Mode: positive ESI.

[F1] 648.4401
117.0922,2 "C6H13O2+" | 175.1367,2 "C12H17N+•" | 313.1989,3 "C21H29S+" | 337.1043,14
338.1028,2 | 380.2470,2 | 389.2524,3 "C24H37O2S+" | 409.2688,3
438.2857,2 "C28H40NOS+" | 447.2899,4 | 467.3147,2 | 496.3311,3
505.3336,2 | 554.3783,1 | 563.3766,2 "C34H54NNaO2S+•" | 621.4109,3
632.0817,1 | 648.4409,100 "precursor"
Tentative composition C39H63NNaO3S+. This scan alone may not settle the call. Eluted at 11.5 min.

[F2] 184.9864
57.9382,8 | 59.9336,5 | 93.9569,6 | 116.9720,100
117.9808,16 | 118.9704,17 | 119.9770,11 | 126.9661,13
Likely inorganic or metal-containing ion. Eluted at 11.7 min.

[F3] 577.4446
99.0826,6 | 127.1115,7 "C8H15O+" | 299.2240,6 "C17H31O4+" | 321.2024,6
327.2533,10 | 328.2541,5 | 355.2866,6 "C21H39O4+" | 411.3524,6
439.3798,15 "C27H51O4+ (C6H11NaO2 lost)" | 462.3627,7 | 575.4207,7 | 577.4435,100 "precursor"
Tentative composition C33H62NaO6+. Eluted at 11.8 min.

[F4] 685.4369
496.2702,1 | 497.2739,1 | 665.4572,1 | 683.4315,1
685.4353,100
Tentative composition C42H63NaO4P+. This ion alone may not settle the call. Eluted at 11.8 min.

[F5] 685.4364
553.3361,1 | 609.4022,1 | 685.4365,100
Tentative composition C42H63NaO4P+. This ion alone may not settle the call. Eluted at 11.8 min.

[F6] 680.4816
439.2025,16 | 440.2072,4 | 495.2672,89 "C30H40O4P+ (C12H27N lost)" | 496.2699,28
497.2755,7 | 551.3311,100 "C34H48O4P+ (C8H19N lost)" | 552.3351,44 | 553.3356,7
607.3909,91 "C38H56O4P+ (C4H11N lost)" | 608.3959,36 | 609.3995,10 | 663.4542,65 "C42H64O4P+ (NH3 lost)"
664.4598,30 | 665.4633,6
[M+NH4]+ of C42H63O4P, probably Tris(2,4-di-tert-butylphenyl)phosphate, CC(C)(C)c1ccc(OP(=O)(Oc2ccc(C(C)(C)C)cc2C(C)(C)C)Oc2ccc(C(C)(C)C)cc2C(C)(C)C)c(C(C)(C)C)c1. This scan alone may not settle the call. Eluted at 11.8 min.
Possible structures for C42H63O4P [M+NH4]+ (probability): Tris(2,4-di-tert-butylphenyl)phosphate, CC(C)(C)c1ccc(OP(=O)(Oc2ccc(C(C)(C)C)cc2C(C)(C)C)Oc2ccc(C(C)(C)C)cc2C(C)(C)C)c(C(C)(C)C)c1: 75% | not listed: 25%

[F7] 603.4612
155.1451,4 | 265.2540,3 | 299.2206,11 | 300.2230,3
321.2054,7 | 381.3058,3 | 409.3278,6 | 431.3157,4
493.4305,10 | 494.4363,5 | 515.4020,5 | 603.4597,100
Composition C35H64NaO6+; not identified further. This scan alone may not settle the call. Eluted at 11.9 min.

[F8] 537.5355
281.2949,13 "C18H37N2+" | 282.2797,100 "C18H36NO+" | 283.2844,18 | 299.3067,25 "C18H39N2O+"
300.3124,5 | 535.3289,5
Tentatively N-[2-(hexadecanoylamino)ethyl]hexadecanamide, CCCCCCCCCCCCCCCC(=O)NCCNC(=O)CCCCCCCCCCCCCCC or a related isomer (C34H68N2O2, [M+H]+). Eluted at 12.0 min.
Possible structures for C34H68N2O2 [M+H]+ (probability): N-[2-(hexadecanoylamino)ethyl]hexadecanamide, CCCCCCCCCCCCCCCC(=O)NCCNC(=O)CCCCCCCCCCCCCCC: 68% | not listed: 32%

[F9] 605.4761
183.1740,4 "C12H23O+" | 282.3173,2 | 299.2188,3 "C15H32NaO4+" | 321.2060,3
327.2528,9 | 328.2545,3 | 349.2346,5 "C19H34NaO4+" | 355.2826,4 "C19H40NaO4+"
377.2668,2 "C21H38NaO4+" | 383.3153,7 | 405.2967,6 | 495.4383,12 "C29H60NaO4+ (C6H6O2 lost)"
496.4464,7 | 517.4219,7 "C31H58NaO4+ (C4H8O2 lost)" | 518.4293,3 | 605.4763,100 "precursor"
Tentative composition C35H66NaO6+. Eluted at 12.5 min.

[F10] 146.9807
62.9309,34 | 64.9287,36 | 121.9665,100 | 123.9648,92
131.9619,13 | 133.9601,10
Likely inorganic or metal-containing ion. Eluted at 13.1 min.

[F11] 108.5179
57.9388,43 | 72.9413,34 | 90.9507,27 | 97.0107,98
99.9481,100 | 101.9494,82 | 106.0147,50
Likely inorganic or metal-containing ion. This scan alone may not settle the call. Eluted at 13.2 min.

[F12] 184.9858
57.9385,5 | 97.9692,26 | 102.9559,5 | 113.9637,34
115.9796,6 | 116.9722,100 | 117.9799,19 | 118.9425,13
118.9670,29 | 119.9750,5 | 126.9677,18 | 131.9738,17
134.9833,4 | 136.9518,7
Likely inorganic or metal-containing ion. Eluted at 13.3 min.

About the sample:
Source given for the study: food metagenome
Mass spectrometer: maXis
Study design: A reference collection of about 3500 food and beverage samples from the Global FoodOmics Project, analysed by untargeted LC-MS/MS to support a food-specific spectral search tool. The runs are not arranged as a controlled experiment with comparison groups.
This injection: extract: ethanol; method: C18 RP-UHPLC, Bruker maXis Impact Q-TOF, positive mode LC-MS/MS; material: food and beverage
Dataset: Global Foodomics dataset 3500
Tags: food
